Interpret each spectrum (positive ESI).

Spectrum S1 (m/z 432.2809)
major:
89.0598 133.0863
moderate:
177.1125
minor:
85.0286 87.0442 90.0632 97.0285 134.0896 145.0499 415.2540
[M+NH4]+ of C18H38O10, probably Nonaethylene glycol, OCCOCCOCCOCCOCCOCCOCCOCCOCCO. Retention time: 2.5 min.
Peaks: 415.2540 = C18H39O10+; 177.1125 = C8H17O4+ (*CCOCCOCCOCCO); 145.0499 = C6H9O4+; 133.0863 = C6H13O3+ (*CCOCCOCCO); 89.0598 = C4H9O2+ (*CCOCCO); 87.0442 = C4H7O2+; 85.0286 = C4H5O2+
Structure candidates for C18H38O10 [M+NH4]+, most likely first: Nonaethylene glycol, OCCOCCOCCOCCOCCOCCOCCOCCOCCO (0.86); something else (0.14)

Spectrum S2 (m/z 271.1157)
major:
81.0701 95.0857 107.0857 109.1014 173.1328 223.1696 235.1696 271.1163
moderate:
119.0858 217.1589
Best ion formula, uncertain: C11H20NaO6+. This ion alone may not settle the call. Some main peaks are unassigned, so the spectrum may be mixed. Retention time: 2.5 min.

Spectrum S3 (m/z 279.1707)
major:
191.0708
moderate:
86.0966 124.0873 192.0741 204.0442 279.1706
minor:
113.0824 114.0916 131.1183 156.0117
Ion C15H23N2O3+, likely [M+H]+ of C15H22N2O3; structure open. Retention time: 2.5 min.
Peaks: 279.1706 = precursor; 191.0708 = C11H11O3+; 131.1183 = C6H15N2O+; 114.0916 = C6H12NO+; 86.0966 = C5H12N+

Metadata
Organism or sample type: Homo sapiens
Mass spectrometer: Q Exactive
Study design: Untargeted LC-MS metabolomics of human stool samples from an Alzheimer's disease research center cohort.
Material: stool
Title: U19 Stanford ADRC Samples
